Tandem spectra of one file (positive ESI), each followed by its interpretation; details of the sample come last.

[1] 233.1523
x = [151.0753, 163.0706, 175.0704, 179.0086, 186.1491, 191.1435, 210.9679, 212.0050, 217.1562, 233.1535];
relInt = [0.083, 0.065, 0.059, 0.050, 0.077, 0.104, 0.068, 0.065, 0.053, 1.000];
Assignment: Tentative composition C15H21O2+. RT = 7.0 min

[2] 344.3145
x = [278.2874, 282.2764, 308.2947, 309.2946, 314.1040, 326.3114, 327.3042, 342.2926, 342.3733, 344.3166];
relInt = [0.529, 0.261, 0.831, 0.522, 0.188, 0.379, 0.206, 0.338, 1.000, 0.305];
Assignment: Tentative composition C20H42NO3+. Much of the strong signal is not assigned to this ion. RT = 6.8 min

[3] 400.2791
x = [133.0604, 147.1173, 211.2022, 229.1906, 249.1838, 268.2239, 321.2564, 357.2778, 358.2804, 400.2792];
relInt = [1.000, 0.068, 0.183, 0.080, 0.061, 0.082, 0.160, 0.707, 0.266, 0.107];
ann = ["C4H9N2O3+", "C11H15+", "", "C12H25N2O2+ loss of C8H13NO3", "C16H25O2+ loss of C4H13N3O3", "", "", "", "", "C20H38N3O5+ precursor"]
Assignment: Likely formula C20H37N3O5 ([M+H]+, ion C20H38N3O5+). RT = 6.8 min.
Chance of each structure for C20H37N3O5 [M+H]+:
  CCCCCCCCCCCCCC(=O)NCC(=O)NC(CC(N)=O)C(=O)O, p=0.51
  something else, p=0.49

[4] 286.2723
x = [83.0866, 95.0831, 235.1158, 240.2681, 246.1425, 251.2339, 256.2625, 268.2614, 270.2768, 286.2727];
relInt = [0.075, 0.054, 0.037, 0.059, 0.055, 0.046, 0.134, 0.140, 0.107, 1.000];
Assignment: Composition C17H36NO2+; not identified further. RT = 6.7 min

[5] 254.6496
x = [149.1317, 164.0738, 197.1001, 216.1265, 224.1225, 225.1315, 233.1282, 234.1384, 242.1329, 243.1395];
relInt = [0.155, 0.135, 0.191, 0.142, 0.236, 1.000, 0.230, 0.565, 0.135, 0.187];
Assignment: No formula scored well. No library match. RT = 6.7 min

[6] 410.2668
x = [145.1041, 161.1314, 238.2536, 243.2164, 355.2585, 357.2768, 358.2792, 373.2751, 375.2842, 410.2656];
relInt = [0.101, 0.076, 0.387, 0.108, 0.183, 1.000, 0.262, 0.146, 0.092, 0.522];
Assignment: Composition C19H41NO6P+; not identified further. A better scan would help confirm this. RT = 6.8 min

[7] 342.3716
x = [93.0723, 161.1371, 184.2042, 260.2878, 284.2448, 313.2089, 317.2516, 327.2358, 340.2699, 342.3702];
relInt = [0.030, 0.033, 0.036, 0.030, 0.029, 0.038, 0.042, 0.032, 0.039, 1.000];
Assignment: Composition C22H48NO+; not identified further. A better scan would help confirm this. RT = 6.6 min

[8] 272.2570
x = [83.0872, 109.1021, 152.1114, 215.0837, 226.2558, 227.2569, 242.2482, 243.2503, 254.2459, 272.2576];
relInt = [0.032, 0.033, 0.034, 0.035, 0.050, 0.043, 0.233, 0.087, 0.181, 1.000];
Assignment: Likely formula C16H33NO2 ([M+H]+, ion C16H34NO2+). RT = 6.5 min

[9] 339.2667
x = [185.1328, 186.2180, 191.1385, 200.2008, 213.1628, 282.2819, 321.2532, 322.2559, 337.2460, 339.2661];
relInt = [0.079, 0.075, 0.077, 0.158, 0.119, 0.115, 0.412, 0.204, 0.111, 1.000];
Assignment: Tentative composition C24H35O+. A better scan would help confirm this. RT = 6.7 min

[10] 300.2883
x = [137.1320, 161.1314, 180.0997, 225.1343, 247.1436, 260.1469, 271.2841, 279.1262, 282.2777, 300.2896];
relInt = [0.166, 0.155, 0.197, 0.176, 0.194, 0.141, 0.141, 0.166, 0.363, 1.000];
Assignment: Composition C18H38NO2+; not identified further. Much of the strong signal is not assigned to this ion. RT = 6.6 min

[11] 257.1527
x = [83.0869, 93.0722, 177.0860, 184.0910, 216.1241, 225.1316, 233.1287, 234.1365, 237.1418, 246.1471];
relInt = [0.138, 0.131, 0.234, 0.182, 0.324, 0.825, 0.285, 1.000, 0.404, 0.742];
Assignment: No formula scored well. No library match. RT = 6.7 min

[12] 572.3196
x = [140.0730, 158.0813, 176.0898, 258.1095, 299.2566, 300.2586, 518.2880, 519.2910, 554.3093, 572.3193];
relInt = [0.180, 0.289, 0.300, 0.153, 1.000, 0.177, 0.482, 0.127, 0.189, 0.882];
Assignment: Losses from the precursor: H2O to 554.3093, 3 H2O to 518.2880. No formula scored well. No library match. RT = 6.9 min

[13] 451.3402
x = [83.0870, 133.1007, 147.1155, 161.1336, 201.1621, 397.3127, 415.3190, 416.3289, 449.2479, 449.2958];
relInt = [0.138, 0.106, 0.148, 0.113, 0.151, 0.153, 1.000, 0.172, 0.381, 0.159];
ann = ["", "C10H13+", "C11H15+", "C12H17+", "C15H21+", "C27H41O2+ loss of 3 H2O", "C27H43O3+ loss of 2 H2O", "", "", ""]
Assignment: Tentative composition C27H47O5+. Likely class: Steroids and steroid derivatives. RT = 6.6 min.
Chance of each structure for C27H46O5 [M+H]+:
  COCCOC(=O)CCC(C)C1CCC2C3C(O)CC4CC(O)CCC4(C)C3CCC12C, p=0.04
  CCC1C(O)C2C(CCC3(C)C2CC(O)C3C(C)CCC(=O)OC)C2(C)CCC(O)CC12, p=0.04
  CC(CCCC(C)C1CCC2C3C(O)C(O)C4CC(O)CCC4(C)C3CCC12C)C(=O)O, p=0.03
  something else, p=0.89

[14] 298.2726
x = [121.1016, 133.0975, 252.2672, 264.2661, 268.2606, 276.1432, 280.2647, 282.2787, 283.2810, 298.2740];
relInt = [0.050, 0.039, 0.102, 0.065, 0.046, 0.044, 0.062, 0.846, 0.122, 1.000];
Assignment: Likely formula C18H35NO2 ([M+H]+, ion C18H36NO2+). RT = 6.8 min

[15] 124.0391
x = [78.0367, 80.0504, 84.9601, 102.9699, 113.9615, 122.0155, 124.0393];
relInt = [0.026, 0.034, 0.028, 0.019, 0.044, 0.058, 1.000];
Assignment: Composition C6H6NO2+; not identified further. RT = 7.0 min

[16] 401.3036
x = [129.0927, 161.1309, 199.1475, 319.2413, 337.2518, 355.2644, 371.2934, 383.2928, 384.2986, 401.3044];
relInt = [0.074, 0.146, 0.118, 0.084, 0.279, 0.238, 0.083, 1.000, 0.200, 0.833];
ann = ["", "", "C15H19+", "C24H31+ loss of C2H10O3", "C24H33O+ loss of C2H8O2", "C24H35O2+ loss of C2H6O", "C25H39O2+ loss of CH2O", "C26H39O2+ loss of H2O", "", "C26H41O3+ precursor"]
Assignment: Tentatively CCOC(=O)CCC(C)C1CCC2C3C(O)C(O)C4CC(O)CCC4(C)C3CCC12C or a related isomer (C26H44O5, [M+H-2H2O]+). Likely class: Steroids and steroid derivatives. RT = 6.5 min.
Chance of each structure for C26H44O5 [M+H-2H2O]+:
  CCOC(=O)CCC(C)C1CCC2C3C(O)C(O)C4CC(O)CCC4(C)C3CCC12C, p=0.40
  something else, p=0.60

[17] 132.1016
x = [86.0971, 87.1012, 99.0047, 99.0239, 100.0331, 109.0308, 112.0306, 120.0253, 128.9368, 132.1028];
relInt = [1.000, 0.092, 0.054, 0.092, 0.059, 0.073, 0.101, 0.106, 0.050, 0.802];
ann = ["C5H12N+ loss of CH2O2", "", "", "", "", "", "", "", "", "C6H14NO2+ precursor"]
Assignment: Likely formula C6H13NO2 ([M+H]+, ion C6H14NO2+). Likely class: Carboxylic acids and derivatives. A better scan would help confirm this. RT = 6.6 min.
Chance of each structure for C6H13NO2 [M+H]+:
  Leucine, CC(C)CC(N)C(=O)O, p=0.24
  something else, p=0.76

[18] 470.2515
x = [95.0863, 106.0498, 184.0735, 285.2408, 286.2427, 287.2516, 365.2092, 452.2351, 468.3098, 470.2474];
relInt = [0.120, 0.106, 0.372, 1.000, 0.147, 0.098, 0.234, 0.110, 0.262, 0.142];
ann = ["C7H11+", "C3H8NO3+", "C5H15NO4P+", "C17H33O3+ loss of C3H8NO6P", "", "", "C17H34O6P+ loss of C3H7NO3", "", "", "C20H41NO9P+ precursor"]
Assignment: A weak lead: LPS 14:0, C20H40NO9P, [M+H]+. RT = 6.5 min

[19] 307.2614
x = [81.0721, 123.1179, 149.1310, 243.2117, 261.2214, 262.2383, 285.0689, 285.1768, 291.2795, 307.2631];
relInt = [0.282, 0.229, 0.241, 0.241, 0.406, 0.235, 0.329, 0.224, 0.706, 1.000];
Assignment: Tentative composition C20H35O2+. Much of the strong signal is not assigned to this ion. RT = 7.0 min

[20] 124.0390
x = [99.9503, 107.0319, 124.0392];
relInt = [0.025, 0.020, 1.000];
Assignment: Tentative composition C6H6NO2+. A better scan would help confirm this. RT = 6.3 min

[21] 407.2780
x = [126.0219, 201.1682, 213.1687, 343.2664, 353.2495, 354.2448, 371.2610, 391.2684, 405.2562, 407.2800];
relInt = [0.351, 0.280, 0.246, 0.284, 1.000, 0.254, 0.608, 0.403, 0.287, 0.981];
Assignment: Composition C24H39O5+; not identified further. Much of the strong signal is not assigned to this ion. RT = 6.5 min

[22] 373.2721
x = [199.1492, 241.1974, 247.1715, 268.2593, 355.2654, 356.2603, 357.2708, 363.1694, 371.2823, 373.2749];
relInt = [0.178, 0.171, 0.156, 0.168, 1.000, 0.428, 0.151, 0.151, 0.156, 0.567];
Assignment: Composition C24H37O3+; not identified further. RT = 6.5 min

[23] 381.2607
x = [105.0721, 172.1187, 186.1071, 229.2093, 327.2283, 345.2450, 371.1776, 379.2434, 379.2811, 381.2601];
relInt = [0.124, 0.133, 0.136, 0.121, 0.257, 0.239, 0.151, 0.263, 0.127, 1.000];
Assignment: Tentative composition C20H38NaO5+. A better scan would help confirm this. RT = 6.3 min

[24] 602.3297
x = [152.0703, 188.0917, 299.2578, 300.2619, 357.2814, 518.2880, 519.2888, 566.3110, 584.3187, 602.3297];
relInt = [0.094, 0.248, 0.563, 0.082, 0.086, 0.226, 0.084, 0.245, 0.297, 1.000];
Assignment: Losses from the precursor: H2O to 584.3187, 2 H2O to 566.3110. No formula scored well. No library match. RT = 6.8 min

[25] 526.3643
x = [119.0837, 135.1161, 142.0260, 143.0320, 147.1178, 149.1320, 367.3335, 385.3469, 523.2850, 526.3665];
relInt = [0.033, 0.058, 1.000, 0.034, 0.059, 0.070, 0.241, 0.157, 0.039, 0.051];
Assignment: Losses from the precursor: C2H8NO4P to 385.3469. Fragments with one fitting formula: 149.1320 C11H17+, 147.1178 C11H15+. No formula scored well. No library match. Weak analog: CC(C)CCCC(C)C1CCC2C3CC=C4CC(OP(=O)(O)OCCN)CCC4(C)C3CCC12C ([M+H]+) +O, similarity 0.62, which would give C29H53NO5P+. RT = 6.4 min

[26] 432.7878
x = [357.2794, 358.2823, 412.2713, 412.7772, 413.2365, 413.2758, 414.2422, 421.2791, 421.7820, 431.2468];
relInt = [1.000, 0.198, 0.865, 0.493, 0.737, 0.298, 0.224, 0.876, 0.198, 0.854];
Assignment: No formula scored well. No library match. RT = 6.8 min

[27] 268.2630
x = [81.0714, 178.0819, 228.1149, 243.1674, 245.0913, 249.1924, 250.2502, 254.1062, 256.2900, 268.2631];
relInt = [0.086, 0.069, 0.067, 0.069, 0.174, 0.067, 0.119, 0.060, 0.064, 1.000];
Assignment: Tentative composition C17H34NO+. RT = 6.4 min

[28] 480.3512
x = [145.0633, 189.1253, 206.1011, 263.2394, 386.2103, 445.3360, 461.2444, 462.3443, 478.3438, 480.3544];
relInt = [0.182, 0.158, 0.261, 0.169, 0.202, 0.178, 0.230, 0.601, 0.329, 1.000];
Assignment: Tentative composition C24H50NO8+. A better scan would help confirm this. RT = 6.3 min

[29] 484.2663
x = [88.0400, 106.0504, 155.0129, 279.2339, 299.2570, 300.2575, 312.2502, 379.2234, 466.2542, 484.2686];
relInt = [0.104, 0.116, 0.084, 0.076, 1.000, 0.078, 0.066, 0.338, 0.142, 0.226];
ann = ["C3H6NO2+", "C3H8NO3+", "", "", "C18H35O3+ loss of C3H8NO6P", "", "", "C18H36O6P+ loss of C3H7NO3", "C21H41NO8P+ loss of H2O", "C21H43NO9P+ precursor"]
Assignment: A weak lead: LPS 15:0, C21H42NO9P, [M+H]+. RT = 6.8 min

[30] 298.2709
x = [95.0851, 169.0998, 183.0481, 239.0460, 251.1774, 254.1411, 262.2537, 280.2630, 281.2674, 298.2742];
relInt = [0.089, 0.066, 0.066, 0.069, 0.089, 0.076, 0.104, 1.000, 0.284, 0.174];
ann = ["C7H11+", "", "", "", "", "", "C18H32N+ loss of 2 H2O", "C18H34NO+ loss of H2O", "", "C18H36NO2+ precursor"]
Assignment: Composition C18H36NO2+; not identified further. A better scan would help confirm this. RT = 6.3 min

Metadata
Source: Mus musculus
Instrument: maXis
Method: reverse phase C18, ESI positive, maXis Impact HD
Extract: ethanol-water (9:1)
Material: feces
Treatment: high-fat diet
Health: NASH driven HCC, TGFbrko
Time: 5 months
Antibiotics: none
Strain: FVB
Title: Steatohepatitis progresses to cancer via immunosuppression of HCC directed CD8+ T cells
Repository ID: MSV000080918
